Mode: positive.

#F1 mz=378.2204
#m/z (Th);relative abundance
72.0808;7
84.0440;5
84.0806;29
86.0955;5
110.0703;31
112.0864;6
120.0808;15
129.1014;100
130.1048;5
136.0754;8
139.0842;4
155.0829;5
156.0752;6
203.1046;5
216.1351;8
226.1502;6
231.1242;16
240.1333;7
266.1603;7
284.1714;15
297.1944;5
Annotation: Tentative composition C16H32N3O7+. Another ion of the same compound would help confirm this. Eluted at 2.7 min.
Assigned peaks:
203.1046: C13H15O2+
156.0752: C6H10N3O2+
155.0829: C12H11+
139.0842: C7H11N2O+
136.0754: C8H10NO+
112.0864: C5H10N3+
110.0703: C5H8N3+
86.0955: C5H12N+
84.0806: C5H10N+
84.0440: C4H6NO+
72.0808: C4H10N+

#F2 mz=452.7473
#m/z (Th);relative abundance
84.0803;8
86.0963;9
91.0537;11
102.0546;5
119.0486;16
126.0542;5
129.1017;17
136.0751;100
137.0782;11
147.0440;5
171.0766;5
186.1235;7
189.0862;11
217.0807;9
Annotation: By mass alone: 86.0963 C5H12N+, 84.0803 C5H10N+. No confident formula. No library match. Eluted at 2.7 min.

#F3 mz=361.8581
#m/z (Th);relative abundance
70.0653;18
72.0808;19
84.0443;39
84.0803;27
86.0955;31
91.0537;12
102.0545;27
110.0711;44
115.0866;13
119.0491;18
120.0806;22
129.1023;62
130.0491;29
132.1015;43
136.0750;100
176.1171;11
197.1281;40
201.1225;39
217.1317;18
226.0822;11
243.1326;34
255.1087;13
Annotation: By mass alone: 115.0866 C5H11N2O+, 102.0545 C4H8NO2+, 86.0955 C5H12N+, 84.0803 C5H10N+, 84.0443 C4H6NO+, 72.0808 C4H10N+, 70.0653 C4H8N+. Commonly read as 86.0955 (leucine or isoleucine immonium), 84.0803 (lysine or pipecolate immonium), 84.0443 (glutamate or glutamine fragment), though other structures fit. No confident formula. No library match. Eluted at 2.7 min.

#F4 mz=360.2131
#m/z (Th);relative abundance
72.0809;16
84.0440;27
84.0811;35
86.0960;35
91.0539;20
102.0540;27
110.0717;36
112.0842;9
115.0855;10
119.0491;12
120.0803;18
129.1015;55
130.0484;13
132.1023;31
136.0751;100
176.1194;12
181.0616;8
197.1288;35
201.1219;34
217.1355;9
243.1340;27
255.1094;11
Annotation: C16H30N3O6+; most likely C16H29N3O6 as [M+H]+. No structure assigned. A better scan would help confirm this. Eluted at 2.7 min.
Assigned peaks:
243.1340: C11H19N2O4+
201.1219: C9H17N2O3+
136.0751: C8H10NO+
132.1023: C6H14NO2+
130.0484: C5H8NO3+
119.0491: C8H7O+
115.0855: C5H11N2O+
112.0842: C5H10N3+
102.0540: C4H8NO2+
91.0539: C7H7+
86.0960: C5H12N+
84.0811: C5H10N+
84.0440: C4H6NO+
72.0809: C4H10N+
Candidates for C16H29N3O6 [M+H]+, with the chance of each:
Val-Glu-Leu, CC(C)CC(NC(=O)C(CCC(=O)O)NC(=O)C(N)C(C)C)C(=O)O (0.12)
Val-Glu-Ile, CCC(C)C(NC(=O)C(CCC(=O)O)NC(=O)C(N)C(C)C)C(=O)O (0.04)
Glu-Val-Leu, CC(C)CC(NC(=O)C(NC(=O)C(N)CCC(=O)O)C(C)C)C(=O)O (0.04)
none of these (0.80)

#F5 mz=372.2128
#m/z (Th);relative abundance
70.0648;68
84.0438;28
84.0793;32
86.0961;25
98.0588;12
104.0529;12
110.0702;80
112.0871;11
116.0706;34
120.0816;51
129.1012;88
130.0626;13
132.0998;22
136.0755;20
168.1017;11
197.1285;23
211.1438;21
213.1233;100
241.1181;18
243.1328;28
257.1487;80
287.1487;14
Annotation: C17H30N3O6+; most likely C17H29N3O6 as [M+H]+. No structure assigned. A better scan would help confirm this. Eluted at 2.7 min.
Assigned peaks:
287.1487: C14H23O6+ (C3H7N3 lost)
257.1487: C12H21N2O4+
243.1328: C11H19N2O4+
211.1438: C11H19N2O2+
197.1285: C10H17N2O2+
168.1017: C9H14NO2+
136.0755: C8H10NO+
132.0998: C6H14NO2+
130.0626: C9H8N+
116.0706: C5H10NO2+
112.0871: C5H10N3+
110.0702: C5H8N3+
98.0588: C5H8NO+
86.0961: C5H12N+
84.0793: C5H10N+
84.0438: C4H6NO+
70.0648: C4H8N+

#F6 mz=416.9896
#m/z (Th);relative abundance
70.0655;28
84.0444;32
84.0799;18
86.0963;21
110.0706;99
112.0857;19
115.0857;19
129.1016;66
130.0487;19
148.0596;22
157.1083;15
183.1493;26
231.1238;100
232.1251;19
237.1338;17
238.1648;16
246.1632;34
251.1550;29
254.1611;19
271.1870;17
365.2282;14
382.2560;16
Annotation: By mass alone: 115.0857 C5H11N2O+, 86.0963 C5H12N+, 84.0799 C5H10N+, 84.0444 C4H6NO+, 70.0655 C4H8N+. Commonly read as 86.0963 (leucine or isoleucine immonium), 84.0799 (lysine or pipecolate immonium), 84.0444 (glutamate or glutamine fragment), though other structures fit. No confident formula. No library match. Eluted at 2.8 min.

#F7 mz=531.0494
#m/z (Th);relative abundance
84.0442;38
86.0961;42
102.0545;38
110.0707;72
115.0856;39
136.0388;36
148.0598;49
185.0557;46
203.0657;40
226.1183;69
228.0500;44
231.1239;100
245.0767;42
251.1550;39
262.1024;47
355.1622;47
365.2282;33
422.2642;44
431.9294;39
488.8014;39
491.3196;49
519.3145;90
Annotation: By mass alone: 115.0856 C5H11N2O+, 102.0545 C4H8NO2+, 86.0961 C5H12N+. Commonly read as 86.0961 (leucine or isoleucine immonium), though other structures fit. No confident formula. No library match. Eluted at 2.8 min.

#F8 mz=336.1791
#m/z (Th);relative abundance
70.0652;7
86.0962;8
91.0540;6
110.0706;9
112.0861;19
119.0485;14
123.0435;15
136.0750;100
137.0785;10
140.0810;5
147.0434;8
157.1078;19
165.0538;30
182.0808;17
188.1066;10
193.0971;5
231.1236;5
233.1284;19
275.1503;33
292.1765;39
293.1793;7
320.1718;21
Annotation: C18H26NO5+; most likely C18H25NO5 as [M+H]+. No structure assigned. Eluted at 2.8 min.
Assigned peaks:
188.1066: C12H14NO+
182.0808: C9H12NO3+
165.0538: C9H9O3+
147.0434: C9H7O2+
136.0750: C8H10NO+
123.0435: C7H7O2+
119.0485: C8H7O+
91.0540: C7H7+
86.0962: C5H12N+
70.0652: C4H8N+

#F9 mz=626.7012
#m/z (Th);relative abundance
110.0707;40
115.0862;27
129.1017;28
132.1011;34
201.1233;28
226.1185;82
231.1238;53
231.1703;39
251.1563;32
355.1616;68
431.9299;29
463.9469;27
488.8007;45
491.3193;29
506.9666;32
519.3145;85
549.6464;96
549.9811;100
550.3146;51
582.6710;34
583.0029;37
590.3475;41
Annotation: By mass alone: 115.0862 C5H11N2O+. No confident formula. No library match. Eluted at 2.8 min.

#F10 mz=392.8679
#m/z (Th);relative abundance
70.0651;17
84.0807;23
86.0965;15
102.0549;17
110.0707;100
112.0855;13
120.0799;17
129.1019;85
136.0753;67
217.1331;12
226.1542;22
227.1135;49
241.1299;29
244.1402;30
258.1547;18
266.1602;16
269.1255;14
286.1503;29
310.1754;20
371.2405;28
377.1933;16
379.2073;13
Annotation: By mass alone: 102.0549 C4H8NO2+, 86.0965 C5H12N+, 84.0807 C5H10N+, 70.0651 C4H8N+. Commonly read as 84.0807 (lysine or pipecolate immonium), 70.0651 (proline immonium), though other structures fit. No confident formula. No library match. Eluted at 2.9 min.

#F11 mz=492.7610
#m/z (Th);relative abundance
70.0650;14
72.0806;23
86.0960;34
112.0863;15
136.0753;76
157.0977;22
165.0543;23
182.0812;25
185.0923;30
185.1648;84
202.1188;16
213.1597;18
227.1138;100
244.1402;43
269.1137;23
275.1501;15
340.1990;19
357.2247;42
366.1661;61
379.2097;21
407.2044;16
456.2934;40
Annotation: By mass alone: 86.0960 C5H12N+, 72.0806 C4H10N+, 70.0650 C4H8N+. Commonly read as 86.0960 (leucine or isoleucine immonium), though other structures fit. No confident formula. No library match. Eluted at 2.9 min.

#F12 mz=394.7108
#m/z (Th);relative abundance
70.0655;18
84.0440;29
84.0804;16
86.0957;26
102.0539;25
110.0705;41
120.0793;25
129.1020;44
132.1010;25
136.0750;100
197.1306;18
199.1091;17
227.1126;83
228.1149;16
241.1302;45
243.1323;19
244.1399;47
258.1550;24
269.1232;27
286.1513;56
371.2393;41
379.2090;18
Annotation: By mass alone: 102.0539 C4H8NO2+, 86.0957 C5H12N+, 84.0804 C5H10N+, 70.0655 C4H8N+. Commonly read as 86.0957 (leucine or isoleucine immonium), 84.0804 (lysine or pipecolate immonium), 70.0655 (proline immonium), though other structures fit. No confident formula. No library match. Eluted at 2.9 min.

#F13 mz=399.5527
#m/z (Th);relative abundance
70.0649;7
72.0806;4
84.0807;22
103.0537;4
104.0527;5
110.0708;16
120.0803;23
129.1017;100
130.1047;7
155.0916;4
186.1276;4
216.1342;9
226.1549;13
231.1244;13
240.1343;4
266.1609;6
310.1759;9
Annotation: By mass alone: 84.0807 C5H10N+, 70.0649 C4H8N+. Commonly read as 84.0807 (lysine or pipecolate immonium), though other structures fit. No confident formula. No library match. Eluted at 2.9 min.

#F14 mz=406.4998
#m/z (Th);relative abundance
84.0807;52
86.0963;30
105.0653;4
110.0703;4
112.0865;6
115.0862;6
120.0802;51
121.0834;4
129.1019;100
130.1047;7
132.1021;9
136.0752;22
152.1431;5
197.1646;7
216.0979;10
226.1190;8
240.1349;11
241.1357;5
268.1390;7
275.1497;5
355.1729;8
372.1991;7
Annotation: By mass alone: 115.0862 C5H11N2O+, 86.0963 C5H12N+, 84.0807 C5H10N+. Commonly read as 86.0963 (leucine or isoleucine immonium), 84.0807 (lysine or pipecolate immonium), though other structures fit. No confident formula. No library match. Eluted at 2.9 min.

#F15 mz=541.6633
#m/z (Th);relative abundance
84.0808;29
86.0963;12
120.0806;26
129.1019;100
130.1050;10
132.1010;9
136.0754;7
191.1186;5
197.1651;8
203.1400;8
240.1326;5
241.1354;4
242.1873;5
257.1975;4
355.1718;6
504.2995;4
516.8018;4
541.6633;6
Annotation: By mass alone: 86.0963 C5H12N+, 84.0808 C5H10N+. Commonly read as 84.0808 (lysine or pipecolate immonium), though other structures fit. No confident formula. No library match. Eluted at 2.9 min.

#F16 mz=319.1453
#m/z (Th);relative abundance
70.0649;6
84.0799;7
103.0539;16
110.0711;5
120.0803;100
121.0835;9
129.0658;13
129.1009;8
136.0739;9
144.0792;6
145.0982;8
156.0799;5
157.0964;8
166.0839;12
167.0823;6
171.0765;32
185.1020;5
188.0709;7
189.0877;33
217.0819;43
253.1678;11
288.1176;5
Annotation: Tentative composition C13H23N2O7+. The call may need more than this one scan. Eluted at 3.0 min.
Assigned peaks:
217.0819: C8H13N2O5+
188.0709: C11H10NO2+
171.0765: C7H11N2O3+
166.0839: C9H12NO2+
157.0964: C7H13N2O2+
156.0799: C11H10N+
145.0982: C11H13+
144.0792: C10H10N+
136.0739: C8H10NO+
129.0658: C5H9N2O2+
103.0539: C8H7+
84.0799: C5H10N+
70.0649: C4H8N+

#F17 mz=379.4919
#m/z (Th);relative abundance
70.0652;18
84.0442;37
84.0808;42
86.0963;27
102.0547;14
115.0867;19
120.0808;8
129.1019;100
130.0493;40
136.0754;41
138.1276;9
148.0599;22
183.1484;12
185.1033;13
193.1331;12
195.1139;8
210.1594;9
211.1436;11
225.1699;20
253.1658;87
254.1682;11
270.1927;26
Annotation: By mass alone: 138.1276 C9H16N+, 115.0867 C5H11N2O+, 102.0547 C4H8NO2+, 86.0963 C5H12N+, 84.0808 C5H10N+, 70.0652 C4H8N+. Commonly read as 86.0963 (leucine or isoleucine immonium), 84.0808 (lysine or pipecolate immonium), 70.0652 (proline immonium), though other structures fit. No confident formula. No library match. Eluted at 3.0 min.

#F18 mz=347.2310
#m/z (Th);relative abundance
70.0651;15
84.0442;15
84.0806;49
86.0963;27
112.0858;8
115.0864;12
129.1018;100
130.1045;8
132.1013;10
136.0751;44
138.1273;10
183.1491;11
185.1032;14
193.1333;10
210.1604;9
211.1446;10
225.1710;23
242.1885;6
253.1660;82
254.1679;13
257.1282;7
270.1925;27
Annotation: Ranked ion formulas (unconfirmed): C20H31N2O3+ (93% of fragment height). If right, neutral C20H30N2O3, [M+H]+. Under C20H31N2O3+: assigned ions: 253.1660 C17H21N2+, 242.1885 C17H24N+, 193.1333 C11H17N2O+, 183.1491 C10H19N2O+, 138.1273 C9H16N+, 136.0751 C8H10NO+, 132.1013 C6H14NO2+, 115.0864 C5H11N2O+, 86.0963 C5H12N+, 84.0806 C5H10N+, 84.0442 C4H6NO+, 70.0651 C4H8N+. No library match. Eluted at 3.0 min.

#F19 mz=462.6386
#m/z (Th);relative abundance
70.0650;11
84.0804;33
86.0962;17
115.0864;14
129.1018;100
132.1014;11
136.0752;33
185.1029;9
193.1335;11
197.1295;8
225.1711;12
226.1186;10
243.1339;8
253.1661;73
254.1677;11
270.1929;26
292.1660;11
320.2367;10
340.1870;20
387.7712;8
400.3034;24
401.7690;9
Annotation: By mass alone: 115.0864 C5H11N2O+, 86.0962 C5H12N+, 84.0804 C5H10N+, 70.0650 C4H8N+. Commonly read as 86.0962 (leucine or isoleucine immonium), 84.0804 (lysine or pipecolate immonium), though other structures fit. No confident formula. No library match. Eluted at 3.0 min.

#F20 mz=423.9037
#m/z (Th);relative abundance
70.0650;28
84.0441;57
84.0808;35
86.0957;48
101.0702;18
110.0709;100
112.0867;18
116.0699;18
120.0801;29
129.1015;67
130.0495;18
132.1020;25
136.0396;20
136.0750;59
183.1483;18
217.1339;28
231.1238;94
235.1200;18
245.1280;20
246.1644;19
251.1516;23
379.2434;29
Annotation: By mass alone: 116.0699 C5H10NO2+, 101.0702 C4H9N2O+, 86.0957 C5H12N+, 84.0808 C5H10N+, 70.0650 C4H8N+. Commonly read as 86.0957 (leucine or isoleucine immonium), 84.0808 (lysine or pipecolate immonium), 70.0650 (proline immonium), though other structures fit. No confident formula. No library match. Eluted at 3.0 min.

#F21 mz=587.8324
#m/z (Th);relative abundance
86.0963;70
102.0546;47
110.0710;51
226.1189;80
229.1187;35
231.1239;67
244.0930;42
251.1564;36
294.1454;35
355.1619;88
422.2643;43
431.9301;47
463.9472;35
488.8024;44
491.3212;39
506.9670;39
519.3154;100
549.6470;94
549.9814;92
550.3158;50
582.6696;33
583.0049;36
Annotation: By mass alone: 102.0546 C4H8NO2+, 86.0963 C5H12N+. Commonly read as 86.0963 (leucine or isoleucine immonium), though other structures fit. No confident formula. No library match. Eluted at 3.1 min.

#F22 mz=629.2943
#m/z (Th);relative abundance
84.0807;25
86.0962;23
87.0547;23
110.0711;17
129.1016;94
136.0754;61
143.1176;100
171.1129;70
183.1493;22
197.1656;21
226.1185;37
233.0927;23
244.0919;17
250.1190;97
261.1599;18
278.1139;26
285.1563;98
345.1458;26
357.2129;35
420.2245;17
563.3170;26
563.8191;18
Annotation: C30H41N6O9+; most likely C30H40N6O9 as [M+H]+. No structure assigned. A better scan would help confirm this. Eluted at 3.1 min.
Assigned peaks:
244.0919: C9H14N3O5+
197.1656: C11H21N2O+
183.1493: C10H19N2O+
171.1129: C8H15N2O2+
143.1176: C7H15N2O+
136.0754: C8H10NO+
110.0711: C5H8N3+
87.0547: C3H7N2O+
86.0962: C5H12N+
84.0807: C5H10N+
Candidates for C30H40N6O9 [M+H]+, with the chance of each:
CC(C)CC(NC(=O)CN)C(=O)NC(CC(N)=O)C(=O)NC(Cc1ccc(O)cc1)C(=O)NC(Cc1ccc(O)cc1)C(=O)O (in silico) (0.10)
none of these (0.90)

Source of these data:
Source: Mus musculus
Acquired on: impact
Preparation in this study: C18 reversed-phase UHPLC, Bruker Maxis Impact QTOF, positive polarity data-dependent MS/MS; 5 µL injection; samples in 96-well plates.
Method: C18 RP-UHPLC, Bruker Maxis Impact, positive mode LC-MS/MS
Tags: GNPS, Metabolomics, mus musculus
